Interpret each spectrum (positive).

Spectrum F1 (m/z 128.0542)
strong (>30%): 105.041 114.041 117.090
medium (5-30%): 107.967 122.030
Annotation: Tentative composition C6H10NS+. This scan alone may not settle the call. Some main peaks are unassigned, so the spectrum may be mixed. RT 1.5 min.

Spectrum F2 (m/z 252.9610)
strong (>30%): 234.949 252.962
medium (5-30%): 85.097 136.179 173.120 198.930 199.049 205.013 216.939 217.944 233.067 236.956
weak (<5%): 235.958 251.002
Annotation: Reads as inorganic or metal-containing ion. RT 1.9 min.

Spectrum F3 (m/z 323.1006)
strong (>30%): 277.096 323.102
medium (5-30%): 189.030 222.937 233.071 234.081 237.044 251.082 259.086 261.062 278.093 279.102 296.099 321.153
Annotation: Ion C18H15N2O4+, likely [M+H]+ of C18H14N2O4; structure open. RT 1.6 min.
Annotated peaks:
- m/z 189.030 C9H5N2O3+
- m/z 233.071 C15H9N2O+
- m/z 251.082 C15H11N2O2+
- m/z 259.086 C17H11N2O+
- m/z 277.096 C17H13N2O2+
- m/z 323.102 C18H15N2O4+ precursor
Structure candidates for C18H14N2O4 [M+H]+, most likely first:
- CC(C(=O)O)N1C(=O)c2ccccc2N2C(=O)c3ccccc3C21 (in silico): 0.19
- not listed: 0.81

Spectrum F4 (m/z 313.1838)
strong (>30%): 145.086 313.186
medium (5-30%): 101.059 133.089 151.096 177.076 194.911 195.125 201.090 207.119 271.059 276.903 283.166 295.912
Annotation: Composition C13H29O8+; not identified further. This scan alone may not settle the call. RT 1.9 min.

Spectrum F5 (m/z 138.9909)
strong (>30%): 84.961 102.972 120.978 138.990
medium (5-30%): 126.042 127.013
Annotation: Reads as calcium adduct ion (CaCH7O5+). RT 1.7 min.

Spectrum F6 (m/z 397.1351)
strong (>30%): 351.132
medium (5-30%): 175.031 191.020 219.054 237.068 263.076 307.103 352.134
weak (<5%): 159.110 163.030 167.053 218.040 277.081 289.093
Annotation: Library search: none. Tentative formulas, best first: C16H21N4O8+ (score 0.23, explains 93%). Losses from the precursor: CH2O2 to 351.132. RT 2.0 min.

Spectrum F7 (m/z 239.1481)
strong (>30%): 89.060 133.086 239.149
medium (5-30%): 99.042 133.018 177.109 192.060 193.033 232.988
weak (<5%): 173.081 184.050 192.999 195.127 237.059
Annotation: Likely pentaethylene glycol, OCCOCCOCCOCCOCCO (C10H22O6, [M+H]+). This scan alone may not settle the call. RT 1.5 min.
Annotated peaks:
- m/z 89.060 C4H9O2+ from *CCOCCO
- m/z 133.086 C6H13O3+ from *CCOCCOCCO
- m/z 173.081 C8H13O4+
- m/z 239.149 C10H23O6+ precursor
Structure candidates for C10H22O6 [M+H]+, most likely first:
- pentaethylene glycol, OCCOCCOCCOCCOCCO: 0.85
- not listed: 0.15

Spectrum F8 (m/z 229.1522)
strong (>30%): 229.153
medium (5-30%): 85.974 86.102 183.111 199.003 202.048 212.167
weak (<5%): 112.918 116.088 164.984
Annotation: Composition C11H21N2O3+; not identified further. This scan alone may not settle the call. RT 1.3 min.

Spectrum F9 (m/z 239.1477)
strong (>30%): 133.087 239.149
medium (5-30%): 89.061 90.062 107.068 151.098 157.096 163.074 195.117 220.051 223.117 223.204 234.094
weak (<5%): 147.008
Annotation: Likely pentaethylene glycol, OCCOCCOCCOCCOCCO (C10H22O6, [M+H]+). Class: Organooxygen compounds. This scan alone may not settle the call. RT 1.4 min.
Annotated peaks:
- m/z 89.061 C4H9O2+ from *CCOCCO
- m/z 133.087 C6H13O3+ from *CCOCCOCCO
- m/z 151.098 C6H15O4+ from *OCCOCCOCCO
- m/z 223.117 C9H19O6+
- m/z 239.149 C10H23O6+ precursor
Structure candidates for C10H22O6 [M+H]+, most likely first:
- pentaethylene glycol, OCCOCCOCCOCCOCCO: 0.72
- not listed: 0.28

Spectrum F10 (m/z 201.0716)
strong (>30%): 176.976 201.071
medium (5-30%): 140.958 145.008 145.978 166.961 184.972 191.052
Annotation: Reads as inorganic or metal-containing ion. This scan alone may not settle the call. RT 2.0 min.

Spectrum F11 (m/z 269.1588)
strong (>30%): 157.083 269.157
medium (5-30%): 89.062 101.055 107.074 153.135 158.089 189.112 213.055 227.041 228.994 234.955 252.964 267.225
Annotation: Tentative composition C11H25O7+. This scan alone may not settle the call. Some main peaks are unassigned, so the spectrum may be mixed. RT 1.4 min.

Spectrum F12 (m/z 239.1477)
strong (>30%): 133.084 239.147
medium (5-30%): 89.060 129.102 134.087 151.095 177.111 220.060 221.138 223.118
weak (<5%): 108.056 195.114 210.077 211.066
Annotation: Likely pentaethylene glycol, OCCOCCOCCOCCOCCO (C10H22O6, [M+H]+). This scan alone may not settle the call. RT 1.6 min.
Annotated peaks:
- m/z 89.060 C4H9O2+ from *CCOCCO
- m/z 133.084 C6H13O3+ from *CCOCCOCCO
- m/z 151.095 C6H15O4+ from *OCCOCCOCCO
- m/z 177.111 C8H17O4+ from *CCOCCOCCOCCO
- m/z 221.138 C10H21O5+
- m/z 223.118 C9H19O6+
- m/z 239.147 C10H23O6+ precursor
Structure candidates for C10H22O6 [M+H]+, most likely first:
- pentaethylene glycol, OCCOCCOCCOCCOCCO: 0.83
- not listed: 0.17

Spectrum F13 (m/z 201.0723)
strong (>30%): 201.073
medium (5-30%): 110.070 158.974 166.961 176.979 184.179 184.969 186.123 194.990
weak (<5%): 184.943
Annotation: Reads as inorganic or metal-containing ion. This scan alone may not settle the call. RT 1.7 min.

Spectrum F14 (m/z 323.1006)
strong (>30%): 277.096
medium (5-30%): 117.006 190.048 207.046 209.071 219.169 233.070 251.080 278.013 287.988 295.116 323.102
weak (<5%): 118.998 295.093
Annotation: Ion C18H15N2O4+, likely [M+H]+ of C18H14N2O4; structure open. This scan alone may not settle the call. RT 1.6 min.
Annotated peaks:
- m/z 190.048 C10H8NO3+
- m/z 209.071 C13H9N2O+
- m/z 233.070 C15H9N2O+
- m/z 251.080 C15H11N2O2+
- m/z 277.096 C17H13N2O2+
- m/z 323.102 C18H15N2O4+ precursor
Structure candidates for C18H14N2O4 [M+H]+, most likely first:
- CC(C(=O)O)N1C(=O)c2ccccc2N2C(=O)c3ccccc3C21 (in silico): 0.12
- not listed: 0.88

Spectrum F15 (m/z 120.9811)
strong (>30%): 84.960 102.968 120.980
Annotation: Reads as inorganic or metal-containing ion. This scan alone may not settle the call. RT 1.9 min.

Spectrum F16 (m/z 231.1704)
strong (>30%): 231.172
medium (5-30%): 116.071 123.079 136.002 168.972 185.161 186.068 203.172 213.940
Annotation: Tentative composition C11H23N2O3+. This scan alone may not settle the call. RT 1.6 min.

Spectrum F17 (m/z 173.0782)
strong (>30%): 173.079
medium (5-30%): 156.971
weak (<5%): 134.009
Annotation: Tentative composition C6H14NaO4+. This ion alone may not settle the call. RT 1.9 min.

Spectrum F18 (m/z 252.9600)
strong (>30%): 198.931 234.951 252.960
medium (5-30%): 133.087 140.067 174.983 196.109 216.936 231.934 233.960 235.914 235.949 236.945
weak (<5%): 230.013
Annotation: Reads as inorganic or metal-containing ion. RT 1.6 min.

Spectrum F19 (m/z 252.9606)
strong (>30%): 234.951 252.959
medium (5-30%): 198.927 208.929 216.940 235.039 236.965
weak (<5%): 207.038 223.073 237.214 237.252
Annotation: Reads as inorganic or metal-containing ion. RT 1.9 min.

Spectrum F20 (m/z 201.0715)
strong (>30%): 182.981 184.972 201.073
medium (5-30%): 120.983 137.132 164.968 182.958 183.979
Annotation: Reads as inorganic or metal-containing ion. This scan alone may not settle the call. RT 1.8 min.

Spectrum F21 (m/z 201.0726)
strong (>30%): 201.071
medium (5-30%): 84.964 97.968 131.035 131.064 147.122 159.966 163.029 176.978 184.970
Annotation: Reads as inorganic or metal-containing ion. This scan alone may not settle the call. RT 1.9 min.

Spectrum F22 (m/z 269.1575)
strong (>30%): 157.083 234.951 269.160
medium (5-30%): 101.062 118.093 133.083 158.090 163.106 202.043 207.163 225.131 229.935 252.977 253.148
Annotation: Tentative composition C11H25O7+. This scan alone may not settle the call. Some main peaks are unassigned, so the spectrum may be mixed. RT 1.5 min.

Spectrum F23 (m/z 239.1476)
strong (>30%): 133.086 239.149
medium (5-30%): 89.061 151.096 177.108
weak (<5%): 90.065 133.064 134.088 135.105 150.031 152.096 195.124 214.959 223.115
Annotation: Likely pentaethylene glycol, OCCOCCOCCOCCOCCO (C10H22O6, [M+H]+). This scan alone may not settle the call. RT 1.8 min.
Annotated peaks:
- m/z 89.061 C4H9O2+ from *CCOCCO
- m/z 133.086 C6H13O3+ from *CCOCCOCCO
- m/z 151.096 C6H15O4+ from *OCCOCCOCCO
- m/z 195.124 C8H19O5+
- m/z 239.149 C10H23O6+ precursor
Structure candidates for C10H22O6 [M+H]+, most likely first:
- pentaethylene glycol, OCCOCCOCCOCCOCCO: 0.86
- not listed: 0.14

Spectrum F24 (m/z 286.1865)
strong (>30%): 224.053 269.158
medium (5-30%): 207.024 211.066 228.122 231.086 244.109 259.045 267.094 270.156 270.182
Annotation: Composition C11H28NO7+; not identified further. This scan alone may not settle the call. RT 1.6 min.

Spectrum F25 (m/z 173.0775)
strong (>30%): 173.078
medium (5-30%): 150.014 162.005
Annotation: Tentative composition C6H14NaO4+. This ion alone may not settle the call. RT 1.8 min.

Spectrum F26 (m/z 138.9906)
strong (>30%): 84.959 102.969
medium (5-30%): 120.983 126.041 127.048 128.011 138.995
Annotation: Reads as calcium adduct ion (CaCH7O5+). RT 1.7 min.

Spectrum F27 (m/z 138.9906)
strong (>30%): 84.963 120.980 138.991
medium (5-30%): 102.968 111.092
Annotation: Reads as calcium adduct ion (CaCH7O5+). RT 1.6 min.

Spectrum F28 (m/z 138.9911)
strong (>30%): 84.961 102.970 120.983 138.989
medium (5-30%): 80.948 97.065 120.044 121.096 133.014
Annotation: Reads as calcium adduct ion (CaCH7O5+). RT 1.6 min.

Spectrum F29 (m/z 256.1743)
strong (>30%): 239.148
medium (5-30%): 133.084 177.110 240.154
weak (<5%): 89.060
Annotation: Likely pentaethylene glycol, OCCOCCOCCOCCOCCO (C10H22O6, [M+NH4]+). This scan alone may not settle the call. RT 1.8 min.
Annotated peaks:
- m/z 239.148 C10H23O6+
Structure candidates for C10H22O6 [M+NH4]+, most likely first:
- pentaethylene glycol, OCCOCCOCCOCCOCCO: 0.82
- not listed: 0.18

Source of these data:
Sample origin: Homo sapiens
Acquired on: maXis
Run details: clinical group: healthy; extract: ethanol-water 1:1; method: C18 reverse phase, ESI positive, maXis; material: facial skin swab
Study: Shiseido skin samples
